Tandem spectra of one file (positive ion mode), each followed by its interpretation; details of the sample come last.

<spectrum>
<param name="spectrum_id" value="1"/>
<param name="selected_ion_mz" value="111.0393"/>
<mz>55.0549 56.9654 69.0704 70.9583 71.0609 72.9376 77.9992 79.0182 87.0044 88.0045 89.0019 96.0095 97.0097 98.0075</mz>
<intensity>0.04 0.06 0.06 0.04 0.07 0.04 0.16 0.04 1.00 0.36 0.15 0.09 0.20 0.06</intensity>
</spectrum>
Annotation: Unassigned. Retention 2425 s.

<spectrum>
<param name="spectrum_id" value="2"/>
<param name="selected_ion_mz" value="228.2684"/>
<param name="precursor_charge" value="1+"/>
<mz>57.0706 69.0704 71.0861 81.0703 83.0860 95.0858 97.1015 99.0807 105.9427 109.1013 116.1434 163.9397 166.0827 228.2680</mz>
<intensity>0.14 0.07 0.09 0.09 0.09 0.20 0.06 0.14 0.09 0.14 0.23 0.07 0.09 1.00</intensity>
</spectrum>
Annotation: The ion is C15H34N+. Retention 2422 s.

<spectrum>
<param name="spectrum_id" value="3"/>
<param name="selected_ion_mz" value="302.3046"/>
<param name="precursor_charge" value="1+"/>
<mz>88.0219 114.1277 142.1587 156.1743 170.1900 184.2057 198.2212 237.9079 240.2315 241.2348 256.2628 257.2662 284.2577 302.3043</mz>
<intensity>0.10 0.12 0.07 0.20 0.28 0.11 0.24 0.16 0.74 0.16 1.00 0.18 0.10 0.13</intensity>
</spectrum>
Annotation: Neutral losses: C2H6O to 256.2628. Fragments with one fitting formula: 142.1587 C9H20N+, 114.1277 C7H16N+. Retention 2426 s.

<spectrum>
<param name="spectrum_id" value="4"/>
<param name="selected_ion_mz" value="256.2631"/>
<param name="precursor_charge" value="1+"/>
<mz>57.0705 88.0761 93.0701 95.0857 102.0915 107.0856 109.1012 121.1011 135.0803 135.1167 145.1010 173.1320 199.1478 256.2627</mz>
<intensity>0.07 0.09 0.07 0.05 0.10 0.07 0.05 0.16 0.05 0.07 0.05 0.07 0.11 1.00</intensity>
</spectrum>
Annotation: Ion formula probably C16H34NO+. (p = 0.69). Retention 2428 s.
Peaks:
57.0705 C4H9+
88.0761 C4H10NO+
93.0701 C7H9+
95.0857 C7H11+
102.0915 C5H12NO+
107.0856 C8H11+
109.1012 C8H13+
121.1011 C9H13+
135.1167 C10H15+
256.2627 C16H34NO+ (precursor)

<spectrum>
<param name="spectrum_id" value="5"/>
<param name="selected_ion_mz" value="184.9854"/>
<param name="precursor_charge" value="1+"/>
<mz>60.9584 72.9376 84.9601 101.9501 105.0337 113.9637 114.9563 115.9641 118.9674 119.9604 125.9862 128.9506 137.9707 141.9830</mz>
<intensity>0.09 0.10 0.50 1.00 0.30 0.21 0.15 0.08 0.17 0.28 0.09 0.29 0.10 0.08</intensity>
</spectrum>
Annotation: Likely inorganic or metal-containing ion. (p = 0.80). Retention 2426 s.

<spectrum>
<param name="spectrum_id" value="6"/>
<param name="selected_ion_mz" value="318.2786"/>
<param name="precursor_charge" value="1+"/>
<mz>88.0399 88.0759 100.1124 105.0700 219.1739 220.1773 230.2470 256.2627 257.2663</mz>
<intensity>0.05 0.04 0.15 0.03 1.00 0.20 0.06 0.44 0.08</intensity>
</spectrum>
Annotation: Ion formula probably C21H36NO+. This spectrum alone may not be enough to confirm it. (p = 0.60). Retention 2421 s.
Peaks:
100.1124 C6H14N+
219.1739 C15H23O+ (loss of C6H13N)

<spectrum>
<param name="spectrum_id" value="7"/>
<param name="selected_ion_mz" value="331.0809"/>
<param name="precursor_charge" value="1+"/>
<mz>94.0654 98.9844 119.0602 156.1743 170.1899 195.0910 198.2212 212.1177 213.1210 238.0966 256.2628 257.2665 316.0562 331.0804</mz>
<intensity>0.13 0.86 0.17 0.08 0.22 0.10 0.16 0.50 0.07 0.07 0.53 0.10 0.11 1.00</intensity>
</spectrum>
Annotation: Fragments with one fitting formula: 119.0602 C7H7N2+, 94.0654 C6H8N+. Retention 2421 s.

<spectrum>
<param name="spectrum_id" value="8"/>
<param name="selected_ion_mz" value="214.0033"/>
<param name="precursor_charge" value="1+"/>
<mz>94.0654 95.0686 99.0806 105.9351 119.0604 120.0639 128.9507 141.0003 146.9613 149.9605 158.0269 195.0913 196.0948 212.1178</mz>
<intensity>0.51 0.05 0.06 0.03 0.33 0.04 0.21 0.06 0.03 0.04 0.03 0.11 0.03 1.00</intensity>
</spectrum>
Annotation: Not annotated. Retention 2420 s.

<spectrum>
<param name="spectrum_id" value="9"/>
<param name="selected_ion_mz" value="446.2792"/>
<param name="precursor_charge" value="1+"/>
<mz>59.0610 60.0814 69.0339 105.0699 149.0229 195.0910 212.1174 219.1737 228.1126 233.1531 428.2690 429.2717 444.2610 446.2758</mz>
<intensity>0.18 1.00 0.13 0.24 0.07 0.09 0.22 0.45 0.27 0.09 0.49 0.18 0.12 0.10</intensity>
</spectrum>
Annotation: Neutral losses: H2O to 428.2690. Fragments with one fitting formula: 105.0699 C8H9+, 69.0339 C4H5O+. Retention 2423 s.

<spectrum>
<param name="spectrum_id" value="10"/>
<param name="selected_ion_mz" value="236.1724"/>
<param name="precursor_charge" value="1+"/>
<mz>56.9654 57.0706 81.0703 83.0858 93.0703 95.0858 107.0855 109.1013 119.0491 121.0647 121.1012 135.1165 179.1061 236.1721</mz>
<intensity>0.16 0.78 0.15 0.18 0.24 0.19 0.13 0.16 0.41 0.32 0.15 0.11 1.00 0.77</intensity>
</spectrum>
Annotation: The ion is C15H23O2+. The selected precursor is its M+1 isotope peak. (p = 0.93). Retention 2423 s.

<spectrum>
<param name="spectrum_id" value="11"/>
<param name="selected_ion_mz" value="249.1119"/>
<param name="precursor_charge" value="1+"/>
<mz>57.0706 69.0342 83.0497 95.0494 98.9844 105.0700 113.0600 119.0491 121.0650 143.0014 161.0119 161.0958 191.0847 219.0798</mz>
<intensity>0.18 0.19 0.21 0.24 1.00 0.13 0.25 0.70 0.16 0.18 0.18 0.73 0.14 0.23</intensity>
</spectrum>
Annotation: Ion C14H17O4+, likely [M+H]+ of C14H16O4; structure open. (p = 0.71). Retention 2420 s.
Peaks:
57.0706 C4H9+
69.0342 C4H5O+
83.0497 C5H7O+
95.0494 C6H7O+
105.0700 C8H9+
113.0600 C6H9O2+
119.0491 C8H7O+
121.0650 C8H9O+
161.0958 C11H13O+ (loss of C3H4O3)

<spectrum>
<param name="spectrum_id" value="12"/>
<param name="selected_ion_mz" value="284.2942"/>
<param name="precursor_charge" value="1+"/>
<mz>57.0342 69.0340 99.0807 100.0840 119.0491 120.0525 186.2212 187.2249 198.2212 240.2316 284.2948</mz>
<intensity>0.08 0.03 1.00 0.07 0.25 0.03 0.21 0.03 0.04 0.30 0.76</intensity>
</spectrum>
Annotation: Ion C18H38NO+, likely [M+H]+ of C18H37NO; structure open. (p = 0.88). Retention 2424 s.
Peaks:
57.0342 C3H5O+
99.0807 C6H11O+
186.2212 C12H28N+ (loss of C6H10O)
198.2212 C13H28N+ (loss of C5H10O)
240.2316 C15H30NO+ (loss of C3H8)
284.2948 C18H38NO+ (precursor)

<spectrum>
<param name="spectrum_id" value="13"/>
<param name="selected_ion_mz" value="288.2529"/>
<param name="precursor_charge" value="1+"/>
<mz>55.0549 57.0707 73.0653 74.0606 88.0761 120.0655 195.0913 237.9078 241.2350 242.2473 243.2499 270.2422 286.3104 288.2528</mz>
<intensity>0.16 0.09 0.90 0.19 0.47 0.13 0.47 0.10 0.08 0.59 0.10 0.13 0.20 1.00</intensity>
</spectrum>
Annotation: Ion C16H34NO3+, likely [M+H]+ of C16H33NO3; structure open. Likely class: Carboxylic acids and derivatives. (p = 0.80). Retention 2421 s.
Structure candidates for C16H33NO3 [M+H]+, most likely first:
29% 2-(dodecylamino)-4-hydroxybutanoic acid, CCCCCCCCCCCCNC(CCO)C(=O)O
71% something else
Peaks:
55.0549 C4H7+
57.0707 C4H9+
73.0653 C4H9O+
74.0606 C3H8NO+
88.0761 C4H10NO+
120.0655 C4H10NO3+
242.2473 C15H32NO+ (loss of CH2O2)
270.2422 C16H32NO2+ (loss of H2O)
288.2528 C16H34NO3+ (precursor)

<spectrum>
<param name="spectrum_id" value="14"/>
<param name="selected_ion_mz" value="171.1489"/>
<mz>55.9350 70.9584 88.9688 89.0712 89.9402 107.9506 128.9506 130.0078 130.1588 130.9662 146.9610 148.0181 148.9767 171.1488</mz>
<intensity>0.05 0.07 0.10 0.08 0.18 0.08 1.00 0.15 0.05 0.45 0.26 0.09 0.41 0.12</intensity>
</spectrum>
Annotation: Ion formula probably C9H19N2O+. This spectrum alone may not be enough to confirm it. Much of the strong signal is not assigned to this ion. Retention 2428 s.

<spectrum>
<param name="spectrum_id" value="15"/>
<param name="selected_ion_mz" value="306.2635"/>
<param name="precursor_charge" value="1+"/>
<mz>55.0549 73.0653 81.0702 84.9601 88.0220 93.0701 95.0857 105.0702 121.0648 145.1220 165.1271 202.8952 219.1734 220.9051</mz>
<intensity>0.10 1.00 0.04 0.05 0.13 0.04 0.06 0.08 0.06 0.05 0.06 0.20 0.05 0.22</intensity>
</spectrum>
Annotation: Ion formula probably C16H36NO4+. (p = 0.76). Retention 2421 s.
Peaks:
55.0549 C4H7+
73.0653 C4H9O+
81.0702 C6H9+
93.0701 C7H9+
95.0857 C7H11+
105.0702 C8H9+
121.0648 C8H9O+
145.1220 C8H17O2+
165.1271 C11H17O+

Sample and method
Source: Nelumbo nucifera
Instrument: Q Exactive
Study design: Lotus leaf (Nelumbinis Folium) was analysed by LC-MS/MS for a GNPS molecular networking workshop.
Run details: material: leaf; method: Q Exactive
Study: Workshop molecular network
MassIVE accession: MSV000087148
